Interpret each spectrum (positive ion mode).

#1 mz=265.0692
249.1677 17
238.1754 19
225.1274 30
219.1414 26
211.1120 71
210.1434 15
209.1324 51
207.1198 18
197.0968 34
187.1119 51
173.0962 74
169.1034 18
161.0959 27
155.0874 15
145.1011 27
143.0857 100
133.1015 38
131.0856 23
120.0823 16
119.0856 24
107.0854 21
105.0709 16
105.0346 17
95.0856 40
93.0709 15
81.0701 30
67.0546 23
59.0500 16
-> Low-mass fragments fit 131.0856 C10H11+, 119.0856 C9H11+, 107.0854 C8H11+, 105.0709 C8H9+, 95.0856 C7H11+, 93.0709 C7H9+, 81.0701 C6H9+, 67.0546 C5H7+, 59.0500 C3H7O+. Retention time: 168 s.

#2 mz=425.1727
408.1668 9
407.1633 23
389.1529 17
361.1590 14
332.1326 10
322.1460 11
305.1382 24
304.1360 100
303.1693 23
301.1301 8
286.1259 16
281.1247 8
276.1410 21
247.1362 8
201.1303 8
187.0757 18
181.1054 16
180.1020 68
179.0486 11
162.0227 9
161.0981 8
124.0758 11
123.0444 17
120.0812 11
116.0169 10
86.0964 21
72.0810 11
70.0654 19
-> Candidate ion formulas, none certain: C20H29N2O6S+ 0.10. Neutral losses: H2O to 407.1633, 2 H2O to 389.1529, CH2O2 + H2O to 361.1590. Low-mass fragments fit 120.0812 C8H10N+, 86.0964 C5H12N+, 72.0810 C4H10N+, 70.0654 C4H8N+. Retention time: 169 s.

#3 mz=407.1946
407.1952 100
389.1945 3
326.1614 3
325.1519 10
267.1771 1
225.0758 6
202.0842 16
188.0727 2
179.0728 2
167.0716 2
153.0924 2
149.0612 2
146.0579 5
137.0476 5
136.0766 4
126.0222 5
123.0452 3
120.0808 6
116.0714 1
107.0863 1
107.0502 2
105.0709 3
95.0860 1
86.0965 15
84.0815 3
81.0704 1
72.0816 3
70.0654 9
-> Tentative composition C22H28N2NaO4+. This ion alone may not settle the call. (p = 0.81). Retention time: 169 s.
Fragment ions: m/z 70.0654 C4H8N+; m/z 72.0816 C4H10N+; m/z 81.0704 C6H9+; m/z 84.0815 C5H10N+; m/z 86.0965 C5H12N+; m/z 95.0860 C7H11+; m/z 105.0709 C8H9+; m/z 107.0502 C7H7O+; m/z 107.0863 C8H11+; m/z 116.0714 C5H10NO2+; m/z 120.0808 C8H10N+; m/z 123.0452 C7H7O2+; m/z 136.0766 C8H10NO+; m/z 137.0476 C7H7NO2+•; m/z 146.0579 C7H9NNaO+; m/z 167.0716 C10H10NNa+•; m/z 179.0728 C13H9N+•; m/z 202.0842 C10H13NNaO2+; m/z 225.0758 C12H12NNaO2+•; m/z 325.1519 C17H22N2NaO3+; m/z 407.1952 C22H28N2NaO4+ (precursor)

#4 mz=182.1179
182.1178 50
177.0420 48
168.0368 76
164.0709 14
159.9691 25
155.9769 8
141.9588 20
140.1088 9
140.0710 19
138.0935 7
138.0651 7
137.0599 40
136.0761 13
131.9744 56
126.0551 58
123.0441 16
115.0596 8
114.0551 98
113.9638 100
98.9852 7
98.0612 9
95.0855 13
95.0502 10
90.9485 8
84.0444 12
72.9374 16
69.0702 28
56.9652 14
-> Tentative composition C10H16NO2+. This scan alone may not settle the call. Some main peaks are unassigned, so the spectrum may be mixed. Retention time: 169 s.

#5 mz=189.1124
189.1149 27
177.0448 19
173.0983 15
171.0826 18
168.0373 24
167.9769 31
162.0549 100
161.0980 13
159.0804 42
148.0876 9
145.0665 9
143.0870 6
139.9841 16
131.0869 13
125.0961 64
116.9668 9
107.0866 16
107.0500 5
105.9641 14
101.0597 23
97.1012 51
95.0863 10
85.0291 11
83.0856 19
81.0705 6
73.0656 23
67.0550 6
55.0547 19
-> C9H17O4+; most likely C9H16O4 as [M+H]+. No structure assigned. Some main peaks are unassigned, so the spectrum may be mixed. Retention time: 170 s.

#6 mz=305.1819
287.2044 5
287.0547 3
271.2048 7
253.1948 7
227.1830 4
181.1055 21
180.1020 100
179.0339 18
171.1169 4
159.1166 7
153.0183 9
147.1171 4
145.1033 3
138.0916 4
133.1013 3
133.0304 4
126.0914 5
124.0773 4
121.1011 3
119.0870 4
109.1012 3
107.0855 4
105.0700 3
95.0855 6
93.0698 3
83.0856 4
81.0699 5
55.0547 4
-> Candidate ion formulas, none certain: C12H25N4O5+ 0.08. Low-mass fragments fit 95.0855 C7H11+, 81.0699 C6H9+. Retention time: 170 s.

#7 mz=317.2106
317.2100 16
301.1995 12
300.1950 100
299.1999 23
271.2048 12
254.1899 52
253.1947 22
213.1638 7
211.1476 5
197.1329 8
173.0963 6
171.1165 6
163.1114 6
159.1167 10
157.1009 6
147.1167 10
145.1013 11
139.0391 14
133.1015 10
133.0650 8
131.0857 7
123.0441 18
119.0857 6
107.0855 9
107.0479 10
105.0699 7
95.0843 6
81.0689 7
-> Ion formula C20H29O3+; adduct and structure open. Retention time: 171 s.

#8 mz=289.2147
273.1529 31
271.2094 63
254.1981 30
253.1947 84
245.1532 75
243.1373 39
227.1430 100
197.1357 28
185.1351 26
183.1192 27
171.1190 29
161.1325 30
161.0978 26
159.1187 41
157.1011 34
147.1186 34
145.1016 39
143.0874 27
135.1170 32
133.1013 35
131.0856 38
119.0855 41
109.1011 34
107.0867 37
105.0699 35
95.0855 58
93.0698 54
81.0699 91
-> Neutral losses: 2 H2O to 253.1947. Low-mass fragments fit 161.1325 C12H17+, 157.1011 C12H13+, 145.1016 C11H13+, 135.1170 C10H15+, 133.1013 C10H13+, 131.0856 C10H11+, 119.0855 C9H11+, 109.1011 C8H13+, 107.0867 C8H11+, 105.0699 C8H9+, 95.0855 C7H11+, 93.0698 C7H9+, 81.0699 C6H9+. Retention time: 172 s.

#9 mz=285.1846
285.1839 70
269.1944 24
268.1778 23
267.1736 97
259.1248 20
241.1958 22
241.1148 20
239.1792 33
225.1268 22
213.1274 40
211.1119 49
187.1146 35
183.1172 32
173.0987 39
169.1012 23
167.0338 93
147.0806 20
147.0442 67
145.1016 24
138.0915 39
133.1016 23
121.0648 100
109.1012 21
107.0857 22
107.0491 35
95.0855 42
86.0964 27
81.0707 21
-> Neutral losses: H2O to 267.1736, CO2 to 241.1958, CH2O2 to 239.1792. Low-mass fragments fit 169.1012 C13H13+, 145.1016 C11H13+, 133.1016 C10H13+, 109.1012 C8H13+, 107.0857 C8H11+, 95.0855 C7H11+, 86.0964 C5H12N+, 81.0707 C6H9+. Retention time: 174 s.

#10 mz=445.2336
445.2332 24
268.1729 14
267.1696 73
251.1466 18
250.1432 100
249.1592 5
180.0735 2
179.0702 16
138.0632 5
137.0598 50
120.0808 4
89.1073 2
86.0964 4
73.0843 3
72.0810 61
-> Tentatively JBIR-94, COc1cc(CCC(=O)NCCCCNC(=O)CCc2ccc(O)c(OC)c2)ccc1O (C24H32N2O6, [M+H]+). (p = 0.70). Retention time: 174 s.
Chance of each structure for C24H32N2O6 [M+H]+: 0.70 JBIR-94, COc1cc(CCC(=O)NCCCCNC(=O)CCc2ccc(O)c(OC)c2)ccc1O; 0.30 other
Fragment ions: m/z 72.0810 C4H10N+; m/z 86.0964 C5H12N+; m/z 120.0808 C8H10N+; m/z 137.0598 C8H9O2+; m/z 179.0702 C10H11O3+; m/z 249.1592 C14H21N2O2+; m/z 250.1432 C14H20NO3+; m/z 267.1696 C14H23N2O3+; m/z 445.2332 C24H33N2O6+ (precursor)

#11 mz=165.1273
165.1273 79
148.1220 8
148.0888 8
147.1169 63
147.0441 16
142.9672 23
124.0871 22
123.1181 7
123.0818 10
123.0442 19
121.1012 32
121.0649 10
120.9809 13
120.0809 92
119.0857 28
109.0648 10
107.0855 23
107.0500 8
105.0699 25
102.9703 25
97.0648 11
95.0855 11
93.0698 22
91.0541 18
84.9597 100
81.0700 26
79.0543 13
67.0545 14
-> Neutral losses: H2O to 147.1169, C2H6O to 119.0857, C4H8 to 109.0648, C5H8 to 97.0648. Low-mass fragments fit 147.1169 C11H15+, 121.1012 C9H13+, 120.0809 C8H10N+, 119.0857 C9H11+, 107.0855 C8H11+, 107.0500 C7H7O+, 105.0699 C8H9+, 95.0855 C7H11+, 93.0698 C7H9+, 91.0541 C7H7+, 81.0700 C6H9+, 79.0543 C6H7+, 67.0545 C5H7+. Retention time: 174 s.

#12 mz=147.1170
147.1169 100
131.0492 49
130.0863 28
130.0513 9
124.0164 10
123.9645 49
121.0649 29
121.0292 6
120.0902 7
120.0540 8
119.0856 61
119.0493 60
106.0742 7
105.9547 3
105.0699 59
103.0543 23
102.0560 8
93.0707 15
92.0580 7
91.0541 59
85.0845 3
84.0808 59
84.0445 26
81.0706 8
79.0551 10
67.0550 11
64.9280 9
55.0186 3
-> Neutral losses: C2H4 to 119.0856, C3H6 to 105.0699, C4H8 to 91.0541, C5H8 to 79.0551. Low-mass fragments fit 119.0856 C9H11+, 105.0699 C8H9+, 103.0543 C8H7+, 93.0707 C7H9+, 91.0541 C7H7+, 81.0706 C6H9+, 79.0551 C6H7+, 67.0550 C5H7+. Retention time: 175 s.

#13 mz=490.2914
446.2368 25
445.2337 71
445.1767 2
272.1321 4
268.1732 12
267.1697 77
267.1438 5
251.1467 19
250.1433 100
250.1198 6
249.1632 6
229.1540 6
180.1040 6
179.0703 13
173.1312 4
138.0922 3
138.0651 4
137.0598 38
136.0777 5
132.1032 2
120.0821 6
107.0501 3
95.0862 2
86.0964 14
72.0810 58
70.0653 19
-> Tentative composition C26H40N3O6+. (p = 0.55). Retention time: 175 s.
Fragment ions: m/z 70.0653 C4H8N+; m/z 72.0810 C4H10N+; m/z 86.0964 C5H12N+; m/z 137.0598 C8H9O2+; m/z 179.0703 C10H11O3+; m/z 229.1540 C11H21N2O3+; m/z 249.1632 C19H21+; m/z 250.1198 C12H16N3O3+; m/z 250.1433 C14H20NO3+; m/z 267.1697 C14H23N2O3+; m/z 445.2337 C24H33N2O6+

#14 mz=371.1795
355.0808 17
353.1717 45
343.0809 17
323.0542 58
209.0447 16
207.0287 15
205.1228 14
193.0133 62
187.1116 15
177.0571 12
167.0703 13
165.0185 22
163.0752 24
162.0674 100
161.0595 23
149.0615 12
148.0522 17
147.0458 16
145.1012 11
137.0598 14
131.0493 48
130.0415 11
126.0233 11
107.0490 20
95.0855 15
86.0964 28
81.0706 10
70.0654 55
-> Low-mass fragments fit 145.1012 C11H13+, 95.0855 C7H11+, 86.0964 C5H12N+, 81.0706 C6H9+, 70.0654 C4H8N+. Retention time: 175 s.

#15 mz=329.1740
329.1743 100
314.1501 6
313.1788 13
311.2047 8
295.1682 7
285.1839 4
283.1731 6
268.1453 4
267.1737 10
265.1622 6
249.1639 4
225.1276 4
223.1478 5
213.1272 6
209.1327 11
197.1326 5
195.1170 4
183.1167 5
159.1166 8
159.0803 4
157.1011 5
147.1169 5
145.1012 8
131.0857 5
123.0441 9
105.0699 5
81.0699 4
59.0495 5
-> Tentative composition C20H25O4+. This scan alone may not settle the call. (p = 0.69). Retention time: 176 s.
Fragment ions: m/z 59.0495 C3H7O+; m/z 81.0699 C6H9+; m/z 105.0699 C8H9+; m/z 123.0441 C7H7O2+; m/z 131.0857 C10H11+; m/z 145.1012 C11H13+; m/z 147.1169 C11H15+; m/z 157.1011 C12H13+; m/z 159.0803 C11H11O+; m/z 159.1166 C12H15+; m/z 183.1167 C14H15+; m/z 195.1170 C15H15+; m/z 197.1326 C15H17+; m/z 209.1327 C16H17+; m/z 213.1272 C15H17O+; m/z 223.1478 C17H19+; m/z 225.1276 C16H17O+; m/z 249.1639 C19H21+; m/z 267.1737 C19H23O+; m/z 268.1453 C18H20O2+•; m/z 285.1839 C19H25O2+; m/z 314.1501 C19H22O4+•; m/z 329.1743 C20H25O4+ (precursor)

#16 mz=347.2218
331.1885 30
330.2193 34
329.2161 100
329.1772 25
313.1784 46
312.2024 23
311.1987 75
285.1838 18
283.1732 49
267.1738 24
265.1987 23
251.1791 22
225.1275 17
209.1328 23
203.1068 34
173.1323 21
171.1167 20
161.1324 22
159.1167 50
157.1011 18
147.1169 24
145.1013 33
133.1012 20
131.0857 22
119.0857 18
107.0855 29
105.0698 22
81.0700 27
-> C21H31O4+; most likely C21H30O4 as [M+H]+. No structure assigned. (p = 0.82). Retention time: 176 s.
Fragment ions: m/z 81.0700 C6H9+; m/z 105.0698 C8H9+; m/z 107.0855 C8H11+; m/z 119.0857 C9H11+; m/z 131.0857 C10H11+; m/z 133.1012 C10H13+; m/z 145.1013 C11H13+; m/z 147.1169 C11H15+; m/z 157.1011 C12H13+; m/z 159.1167 C12H15+; m/z 161.1324 C12H17+; m/z 171.1167 C13H15+; m/z 173.1323 C13H17+; m/z 203.1068 C13H15O2+; m/z 251.1791 C19H23+; m/z 267.1738 C19H23O+; m/z 285.1838 C19H25O2+; m/z 311.1987 C21H27O2+; m/z 313.1784 C20H25O3+; m/z 331.1885 C20H27O4+

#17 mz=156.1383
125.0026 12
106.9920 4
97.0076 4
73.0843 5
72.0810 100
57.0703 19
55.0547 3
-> C9H18NO+; most likely C9H17NO as [M+H]+. No structure assigned. (p = 0.80). Retention time: 176 s.
Fragment ions: m/z 57.0703 C4H9+; m/z 72.0810 C4H10N+

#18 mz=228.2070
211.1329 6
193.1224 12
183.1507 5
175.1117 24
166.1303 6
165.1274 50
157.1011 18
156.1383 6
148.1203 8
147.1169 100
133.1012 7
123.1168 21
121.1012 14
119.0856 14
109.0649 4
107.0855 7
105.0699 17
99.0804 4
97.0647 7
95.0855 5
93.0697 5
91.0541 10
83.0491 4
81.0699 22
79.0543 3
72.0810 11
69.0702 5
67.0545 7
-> Tentative composition C12H26N3O+. This spectrum alone may not be enough to confirm it. Retention time: 177 s.

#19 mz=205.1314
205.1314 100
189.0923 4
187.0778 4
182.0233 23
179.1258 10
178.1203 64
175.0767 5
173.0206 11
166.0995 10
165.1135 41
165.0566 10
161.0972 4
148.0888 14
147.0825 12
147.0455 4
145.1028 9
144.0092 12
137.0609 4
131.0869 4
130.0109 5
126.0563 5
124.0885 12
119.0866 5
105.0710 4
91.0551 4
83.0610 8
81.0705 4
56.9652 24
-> Tentative composition C10H18N2NaO+. This scan alone may not settle the call. Retention time: 177 s.

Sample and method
Species: Mus musculus
Acquired on: Q-Exactive
Preparation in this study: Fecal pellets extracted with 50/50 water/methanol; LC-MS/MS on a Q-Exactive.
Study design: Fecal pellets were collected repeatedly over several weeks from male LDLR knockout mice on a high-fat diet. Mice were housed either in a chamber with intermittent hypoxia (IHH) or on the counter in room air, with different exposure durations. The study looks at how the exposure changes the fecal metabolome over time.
Setting: In chamber
Medium: high-fat diet
Material: feces
Dose: 8 weeks
Treatment: intermittent hypoxia (IHH)
Time: collection 12
Extract: 50/50 water/methanol
Cage: 2
Genotype: LDLR knockout
Latitude and longitude as deposited: 32.84 N, 117.26 W
Dataset: Mouse Fecal Metabolites
MassIVE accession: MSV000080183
